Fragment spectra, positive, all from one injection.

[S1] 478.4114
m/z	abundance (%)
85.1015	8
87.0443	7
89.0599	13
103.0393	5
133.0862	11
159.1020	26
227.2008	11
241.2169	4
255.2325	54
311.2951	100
Ion formula probably C26H56NO6+. (p = 0.57). RT = 11.9 min.
Ranked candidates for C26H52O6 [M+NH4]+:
2-[2-[2-(2-hydroxyethoxy)ethoxy]ethoxy]ethyl octadecanoate, CCCCCCCCCCCCCCCCCC(=O)OCCOCCOCCOCCO (38%)
none of these (62%)
Assigned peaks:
m/z 85.1015 C6H13+
m/z 87.0443 C4H7O2+
m/z 103.0393 C4H7O3+
m/z 159.1020 C8H15O3+
m/z 227.2008 C14H27O2+
m/z 241.2169 C15H29O2+
m/z 255.2325 C16H31O2+

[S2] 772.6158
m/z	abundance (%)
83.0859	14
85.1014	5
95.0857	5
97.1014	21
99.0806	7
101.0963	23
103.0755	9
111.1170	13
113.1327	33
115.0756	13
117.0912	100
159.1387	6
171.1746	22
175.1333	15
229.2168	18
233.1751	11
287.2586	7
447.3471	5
Likely formula C40H82O12 ([M+NH4]+, ion C40H86NO12+). (p = 0.79). RT = 12.0 min.
Assigned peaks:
m/z 83.0859 C6H11+
m/z 85.1014 C6H13+
m/z 95.0857 C7H11+
m/z 97.1014 C7H13+
m/z 99.0806 C6H11O+
m/z 101.0963 C6H13O+
m/z 103.0755 C5H11O2+
m/z 111.1170 C8H15+
m/z 113.1327 C8H17+
m/z 115.0756 C6H11O2+
m/z 117.0912 C6H13O2+
m/z 159.1387 C9H19O2+
m/z 171.1746 C11H23O+
m/z 175.1333 C9H19O3+
m/z 229.2168 C14H29O2+
m/z 233.1751 C12H25O4+
m/z 287.2586 C17H35O3+

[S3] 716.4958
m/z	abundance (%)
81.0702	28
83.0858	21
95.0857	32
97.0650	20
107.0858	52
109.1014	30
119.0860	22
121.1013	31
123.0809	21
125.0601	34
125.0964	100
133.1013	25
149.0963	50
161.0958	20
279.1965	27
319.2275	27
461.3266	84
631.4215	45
[M+NH4]+ of C38H66O11; a weak lead is CCC1(C2OC(C3OC(CO)(OC)C(C)CC3C)CC2C)CCC(C2(C)CCC3(CC(O)C(C)C(C(C)C(OC)C(C)C(=O)OC)O3)O2)O1 or something close to it. (p = 0.52). RT = 12.0 min.
Ranked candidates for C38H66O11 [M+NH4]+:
CCC1(C2OC(C3OC(CO)(OC)C(C)CC3C)CC2C)CCC(C2(C)CCC3(CC(O)C(C)C(C(C)C(OC)C(C)C(=O)OC)O3)O2)O1 (11%)
CCOC(=O)C(C)C(OC)C(C)C1OC2(CCC(C)(C3CCC(CC)(C4OC(C5OC(O)(CO)C(C)CC5C)CC4C)O3)O2)CC(O)C1C (in silico) (3%)
none of these (86%)
Assigned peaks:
m/z 81.0702 C6H9+
m/z 83.0858 C6H11+
m/z 95.0857 C7H11+
m/z 97.0650 C6H9O+
m/z 107.0858 C8H11+
m/z 109.1014 C8H13+
m/z 119.0860 C9H11+
m/z 121.1013 C9H13+
m/z 123.0809 C8H11O+
m/z 125.0601 C7H9O2+
m/z 125.0964 C8H13O+
m/z 149.0963 C10H13O+
m/z 161.0958 C11H13O+
m/z 279.1965 C17H27O3+
m/z 319.2275 C20H31O3+
m/z 631.4215 C37H59O8+ (CH11NO3 lost)

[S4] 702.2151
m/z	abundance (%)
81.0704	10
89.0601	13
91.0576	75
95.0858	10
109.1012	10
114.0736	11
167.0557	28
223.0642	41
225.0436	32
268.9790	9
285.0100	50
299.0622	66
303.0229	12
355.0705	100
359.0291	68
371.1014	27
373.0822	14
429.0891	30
Reads as siloxane background ion. (p = 0.95). RT = 12.0 min

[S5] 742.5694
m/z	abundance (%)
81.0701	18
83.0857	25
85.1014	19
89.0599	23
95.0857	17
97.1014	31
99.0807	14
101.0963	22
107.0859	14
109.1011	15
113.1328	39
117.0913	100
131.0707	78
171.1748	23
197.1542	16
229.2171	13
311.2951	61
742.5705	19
Small ions: 171.1748 C11H23O+, 131.0707 C6H11O3+, 117.0913 C6H13O2+, 113.1328 C8H17+, 109.1011 C8H13+, 107.0859 C8H11+, 101.0963 C6H13O+, 99.0807 C6H11O+, 97.1014 C7H13+, 95.0857 C7H11+, 89.0599 C4H9O2+, 85.1014 C6H13+, 83.0857 C6H11+, 81.0701 C6H9+. Candidate ion formulas, none certain: C38H80NO12+ (97% of fragment height). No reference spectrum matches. RT = 12.0 min

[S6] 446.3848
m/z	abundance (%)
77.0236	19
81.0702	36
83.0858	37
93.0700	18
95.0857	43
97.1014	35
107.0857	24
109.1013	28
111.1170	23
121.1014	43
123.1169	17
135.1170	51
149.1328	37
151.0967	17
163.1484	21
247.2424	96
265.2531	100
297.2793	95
Candidate ion formulas, none certain: C25H52NO5+ (83% of fragment height). If right, neutral C25H48O5, [M+NH4]+. Assuming C25H52NO5+: fragment formulas: 297.2793 C19H37O2+, 163.1484 C12H19+, 151.0967 C6H15O4+, 149.1328 C11H17+, 135.1170 C10H15+, 123.1169 C9H15+, 121.1014 C9H13+, 111.1170 C8H15+, 109.1013 C8H13+, 107.0857 C8H11+, 97.1014 C7H13+, 95.0857 C7H11+, 93.0700 C7H9+, 83.0858 C6H11+, 81.0702 C6H9+, 77.0236 C2H5O3+. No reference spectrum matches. RT = 12.0 min

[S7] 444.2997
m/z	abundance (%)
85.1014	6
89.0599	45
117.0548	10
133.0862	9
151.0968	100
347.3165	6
[M+NH4]+ of C20H42O7S; a weak lead is 2-[2-(2-tetradecoxyethoxy)ethoxy]ethyl hydrogen sulfate, CCCCCCCCCCCCCCOCCOCCOCCOS(=O)(=O)O or something close to it. (p = 0.70). RT = 12.0 min.
Ranked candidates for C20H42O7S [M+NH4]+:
2-[2-(2-tetradecoxyethoxy)ethoxy]ethyl hydrogen sulfate, CCCCCCCCCCCCCCOCCOCCOCCOS(=O)(=O)O (70%)
none of these (30%)
Assigned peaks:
m/z 85.1014 C6H13+
m/z 89.0599 C4H9O2+
m/z 117.0548 C5H9O3+
m/z 151.0968 C6H15O4+
m/z 347.3165 C20H43O4+ (H3NO3S lost)

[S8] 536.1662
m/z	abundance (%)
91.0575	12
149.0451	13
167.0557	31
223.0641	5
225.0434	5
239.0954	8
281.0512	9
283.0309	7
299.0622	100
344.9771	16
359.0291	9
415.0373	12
Reads as siloxane background ion. (p = 0.95). RT = 12.0 min

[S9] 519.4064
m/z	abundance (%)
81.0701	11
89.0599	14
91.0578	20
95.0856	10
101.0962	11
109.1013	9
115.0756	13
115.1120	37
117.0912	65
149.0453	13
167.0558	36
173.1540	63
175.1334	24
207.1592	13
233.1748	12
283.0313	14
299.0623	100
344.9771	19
Reads as siloxane background ion. A better scan would help confirm this. (p = 0.93). RT = 12.0 min

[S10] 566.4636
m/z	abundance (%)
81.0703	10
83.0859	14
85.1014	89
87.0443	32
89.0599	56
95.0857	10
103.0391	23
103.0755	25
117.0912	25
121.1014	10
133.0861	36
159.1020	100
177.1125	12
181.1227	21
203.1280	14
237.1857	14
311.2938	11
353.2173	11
Ion formula probably C30H64NO8+. (p = 0.56). RT = 12.1 min.
Assigned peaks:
m/z 81.0703 C6H9+
m/z 83.0859 C6H11+
m/z 85.1014 C6H13+
m/z 87.0443 C4H7O2+
m/z 95.0857 C7H11+
m/z 103.0391 C4H7O3+
m/z 103.0755 C5H11O2+
m/z 117.0912 C6H13O2+
m/z 121.1014 C9H13+
m/z 159.1020 C8H15O3+
m/z 181.1227 C11H17O2+
m/z 203.1280 C10H19O4+
m/z 237.1857 C15H25O2+
m/z 353.2173 C16H33O8+

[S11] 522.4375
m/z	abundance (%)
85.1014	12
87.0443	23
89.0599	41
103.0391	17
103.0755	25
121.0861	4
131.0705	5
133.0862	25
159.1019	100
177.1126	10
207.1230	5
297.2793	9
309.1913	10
Ion formula probably C28H60NO7+. A better scan would help confirm this. (p = 0.74). RT = 12.1 min.
Assigned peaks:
m/z 85.1014 C6H13+
m/z 87.0443 C4H7O2+
m/z 103.0391 C4H7O3+
m/z 103.0755 C5H11O2+
m/z 121.0861 C5H13O3+
m/z 131.0705 C6H11O3+
m/z 159.1019 C8H15O3+
m/z 207.1230 C9H19O5+
m/z 309.1913 C14H29O7+

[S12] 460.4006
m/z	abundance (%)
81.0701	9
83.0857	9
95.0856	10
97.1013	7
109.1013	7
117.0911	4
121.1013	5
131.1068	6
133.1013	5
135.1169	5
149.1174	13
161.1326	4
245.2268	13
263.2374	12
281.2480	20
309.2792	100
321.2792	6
Ion formula probably C26H54NO5+. Another ion of the same compound would help confirm this. Much of the strong signal is not assigned to this ion. RT = 12.1 min

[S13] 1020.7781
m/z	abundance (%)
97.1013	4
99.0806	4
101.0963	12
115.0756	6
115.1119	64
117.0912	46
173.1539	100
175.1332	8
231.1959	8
Ion formula probably C52H110NO17+. (p = 0.64). RT = 12.1 min.
Ranked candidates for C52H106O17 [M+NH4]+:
CCCCOCC(C)OCC(C)OCC(C)OCC(C)OCC(C)OCC(C)OCC(C)OCC(C)OCC(C)OCC(C)OCC(C)OCC(C)OCC(C)OCC(C)OCC(C)OCC(C)O (48%)
none of these (52%)
Assigned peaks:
m/z 97.1013 C7H13+
m/z 99.0806 C6H11O+
m/z 101.0963 C6H13O+
m/z 115.0756 C6H11O2+
m/z 115.1119 C7H15O+
m/z 117.0912 C6H13O2+
m/z 173.1539 C10H21O2+
m/z 175.1332 C9H19O3+
m/z 231.1959 C13H27O3+

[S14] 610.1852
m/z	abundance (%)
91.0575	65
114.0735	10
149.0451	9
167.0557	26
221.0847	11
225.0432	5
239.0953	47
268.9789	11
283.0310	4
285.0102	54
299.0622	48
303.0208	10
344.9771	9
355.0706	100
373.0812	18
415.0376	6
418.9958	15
Reads as siloxane background ion. (p = 0.95). RT = 12.1 min

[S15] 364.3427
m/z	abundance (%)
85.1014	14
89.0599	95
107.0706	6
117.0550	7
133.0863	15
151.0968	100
[M+NH4]+ of C20H42O4; a weak lead is 2-[2-(2-tetradecoxyethoxy)ethoxy]ethanol, CCCCCCCCCCCCCCOCCOCCOCCO or something close to it. (p = 0.53). RT = 12.1 min.
Ranked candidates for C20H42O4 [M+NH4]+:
2-[2-(2-tetradecoxyethoxy)ethoxy]ethanol, CCCCCCCCCCCCCCOCCOCCOCCO (36%)
none of these (64%)
Assigned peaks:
m/z 85.1014 C6H13+
m/z 107.0706 C4H11O3+
m/z 117.0550 C5H9O3+
m/z 151.0968 C6H15O4+

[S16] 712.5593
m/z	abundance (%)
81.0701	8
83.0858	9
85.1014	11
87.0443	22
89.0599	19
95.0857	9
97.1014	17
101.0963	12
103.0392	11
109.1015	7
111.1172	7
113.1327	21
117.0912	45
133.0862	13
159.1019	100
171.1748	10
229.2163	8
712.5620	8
Small ions: 171.1748 C11H23O+, 159.1019 C8H15O3+, 117.0912 C6H13O2+, 113.1327 C8H17+, 111.1172 C8H15+, 109.1015 C8H13+, 103.0392 C4H7O3+, 101.0963 C6H13O+, 97.1014 C7H13+, 95.0857 C7H11+, 89.0599 C4H9O2+, 87.0443 C4H7O2+, 85.1014 C6H13+, 83.0858 C6H11+, 81.0701 C6H9+. No confident formula. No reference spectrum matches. RT = 12.2 min

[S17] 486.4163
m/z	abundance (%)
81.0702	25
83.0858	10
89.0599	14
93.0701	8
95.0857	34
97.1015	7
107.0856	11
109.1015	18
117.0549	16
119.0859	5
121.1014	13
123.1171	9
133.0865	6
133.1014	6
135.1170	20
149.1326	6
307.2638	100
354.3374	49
Candidate ion formulas, none certain: C28H56NO5+ (84% of fragment height). Assuming C28H56NO5+: peaks explained: 354.3374 C22H44NO2+, 149.1326 C11H17+, 135.1170 C10H15+, 123.1171 C9H15+, 121.1014 C9H13+, 119.0859 C9H11+, 117.0549 C5H9O3+, 109.1015 C8H13+, 107.0856 C8H11+, 97.1015 C7H13+, 95.0857 C7H11+, 93.0701 C7H9+, 83.0858 C6H11+, 81.0702 C6H9+. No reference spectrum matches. RT = 12.2 min

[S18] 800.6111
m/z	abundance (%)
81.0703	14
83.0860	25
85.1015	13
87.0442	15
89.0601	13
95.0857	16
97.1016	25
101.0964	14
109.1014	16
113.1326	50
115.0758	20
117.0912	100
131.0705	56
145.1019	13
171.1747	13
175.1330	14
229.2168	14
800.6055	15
Small ions: 171.1747 C11H23O+, 131.0705 C6H11O3+, 117.0912 C6H13O2+, 115.0758 C6H11O2+, 113.1326 C8H17+, 109.1014 C8H13+, 101.0964 C6H13O+, 97.1016 C7H13+, 95.0857 C7H11+, 89.0601 C4H9O2+, 87.0442 C4H7O2+, 85.1015 C6H13+, 83.0860 C6H11+, 81.0703 C6H9+. No confident formula. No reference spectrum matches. RT = 12.2 min

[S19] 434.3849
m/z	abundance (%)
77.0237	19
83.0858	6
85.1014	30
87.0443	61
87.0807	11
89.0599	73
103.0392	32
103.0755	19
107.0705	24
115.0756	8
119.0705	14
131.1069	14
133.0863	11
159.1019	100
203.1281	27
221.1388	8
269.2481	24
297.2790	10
Ion formula probably C24H52NO5+. A better scan would help confirm this. (p = 0.62). RT = 12.2 min.
Assigned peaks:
m/z 77.0237 C2H5O3+
m/z 83.0858 C6H11+
m/z 85.1014 C6H13+
m/z 87.0443 C4H7O2+
m/z 87.0807 C5H11O+
m/z 103.0392 C4H7O3+
m/z 103.0755 C5H11O2+
m/z 107.0705 C4H11O3+
m/z 115.0756 C6H11O2+
m/z 119.0705 C5H11O3+
m/z 131.1069 C7H15O2+
m/z 159.1019 C8H15O3+
m/z 203.1281 C10H19O4+

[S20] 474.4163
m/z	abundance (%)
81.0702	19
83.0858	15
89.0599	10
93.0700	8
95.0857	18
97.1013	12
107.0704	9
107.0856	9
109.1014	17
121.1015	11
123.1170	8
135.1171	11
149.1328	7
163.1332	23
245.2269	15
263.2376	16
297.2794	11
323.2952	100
Likely formula C27H52O5 ([M+NH4]+, ion C27H56NO5+). A better scan would help confirm this. (p = 0.81). RT = 12.2 min.
Assigned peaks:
m/z 81.0702 C6H9+
m/z 83.0858 C6H11+
m/z 93.0700 C7H9+
m/z 95.0857 C7H11+
m/z 97.1013 C7H13+
m/z 107.0704 C4H11O3+
m/z 107.0856 C8H11+
m/z 109.1014 C8H13+
m/z 121.1015 C9H13+
m/z 123.1170 C9H15+
m/z 135.1171 C10H15+
m/z 149.1328 C11H17+
m/z 163.1332 C8H19O3+
m/z 245.2269 C18H29+
m/z 297.2794 C19H37O2+ (C8H19NO3 lost)

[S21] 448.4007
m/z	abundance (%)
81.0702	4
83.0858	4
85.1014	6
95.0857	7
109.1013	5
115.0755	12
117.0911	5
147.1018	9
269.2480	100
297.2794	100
Composition C25H54NO5+; not identified further. Another ion of the same compound would help confirm this. Much of the strong signal is not assigned to this ion. RT = 12.2 min

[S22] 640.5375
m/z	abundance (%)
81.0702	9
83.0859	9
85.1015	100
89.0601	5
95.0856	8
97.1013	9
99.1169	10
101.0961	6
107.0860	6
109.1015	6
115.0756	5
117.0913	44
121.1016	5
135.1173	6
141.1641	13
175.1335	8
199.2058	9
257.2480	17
Likely formula C34H70O9 ([M+NH4]+, ion C34H74NO9+). (p = 0.82). RT = 12.2 min.
Ranked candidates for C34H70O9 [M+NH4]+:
CCCCCCCCCCOCC(C)OCC(C)OCC(C)OCC(C)OCC(C)OCC(C)OCC(C)OCC(C)O (in silico) (15%)
CCCCCCCCCCCCOCC(C)OCC(C)OCC(C)OCC(C)OCC(C)OCC(C)OCCOCCO (4%)
none of these (81%)
Assigned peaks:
m/z 81.0702 C6H9+
m/z 83.0859 C6H11+
m/z 85.1015 C6H13+
m/z 95.0856 C7H11+
m/z 97.1013 C7H13+
m/z 99.1169 C7H15+
m/z 101.0961 C6H13O+
m/z 107.0860 C8H11+
m/z 109.1015 C8H13+
m/z 115.0756 C6H11O2+
m/z 117.0913 C6H13O2+
m/z 121.1016 C9H13+
m/z 135.1173 C10H15+
m/z 141.1641 C10H21+
m/z 175.1335 C9H19O3+
m/z 199.2058 C13H27O+
m/z 257.2480 C16H33O2+

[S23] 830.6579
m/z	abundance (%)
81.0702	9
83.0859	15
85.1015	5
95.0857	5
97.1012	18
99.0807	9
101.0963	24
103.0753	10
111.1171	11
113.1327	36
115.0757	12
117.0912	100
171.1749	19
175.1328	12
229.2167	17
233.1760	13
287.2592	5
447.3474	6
Likely formula C43H88O13 ([M+NH4]+, ion C43H92NO13+). (p = 0.78). RT = 12.2 min.
Assigned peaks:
m/z 81.0702 C6H9+
m/z 83.0859 C6H11+
m/z 85.1015 C6H13+
m/z 95.0857 C7H11+
m/z 97.1012 C7H13+
m/z 99.0807 C6H11O+
m/z 101.0963 C6H13O+
m/z 103.0753 C5H11O2+
m/z 111.1171 C8H15+
m/z 113.1327 C8H17+
m/z 115.0757 C6H11O2+
m/z 117.0912 C6H13O2+
m/z 171.1749 C11H23O+
m/z 175.1328 C9H19O3+
m/z 229.2167 C14H29O2+
m/z 233.1760 C12H25O4+
m/z 287.2592 C17H35O3+
m/z 447.3474 C28H47O4+

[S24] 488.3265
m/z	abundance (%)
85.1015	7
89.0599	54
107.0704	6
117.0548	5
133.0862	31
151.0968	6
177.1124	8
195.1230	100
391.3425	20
[M+NH4]+ of C22H46O8S; a weak lead is CCCCCCCCCCCCCCOCCOCCOCCOCCOS(=O)(=O)O or something close to it. (p = 0.63). RT = 12.3 min.
Ranked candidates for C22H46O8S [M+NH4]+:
CCCCCCCCCCCCCCOCCOCCOCCOCCOS(=O)(=O)O (63%)
none of these (37%)
Assigned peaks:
m/z 85.1015 C6H13+
m/z 89.0599 C4H9O2+
m/z 107.0704 C4H11O3+
m/z 117.0548 C5H9O3+
m/z 151.0968 C6H15O4+
m/z 177.1124 C8H17O4+
m/z 195.1230 C8H19O5+
m/z 391.3425 C22H47O5+ (H3NO3S lost)

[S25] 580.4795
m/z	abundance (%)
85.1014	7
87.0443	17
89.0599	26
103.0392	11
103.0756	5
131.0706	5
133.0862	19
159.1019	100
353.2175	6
Ion formula probably C31H66NO8+. This spectrum alone may not be enough to confirm it. (p = 0.55). RT = 12.3 min.
Assigned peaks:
m/z 85.1014 C6H13+
m/z 87.0443 C4H7O2+
m/z 103.0392 C4H7O3+
m/z 103.0756 C5H11O2+
m/z 131.0706 C6H11O3+
m/z 159.1019 C8H15O3+
m/z 353.2175 C16H33O8+

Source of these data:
Source given for the study: environmental samples
Instrument: Q Exactive
Study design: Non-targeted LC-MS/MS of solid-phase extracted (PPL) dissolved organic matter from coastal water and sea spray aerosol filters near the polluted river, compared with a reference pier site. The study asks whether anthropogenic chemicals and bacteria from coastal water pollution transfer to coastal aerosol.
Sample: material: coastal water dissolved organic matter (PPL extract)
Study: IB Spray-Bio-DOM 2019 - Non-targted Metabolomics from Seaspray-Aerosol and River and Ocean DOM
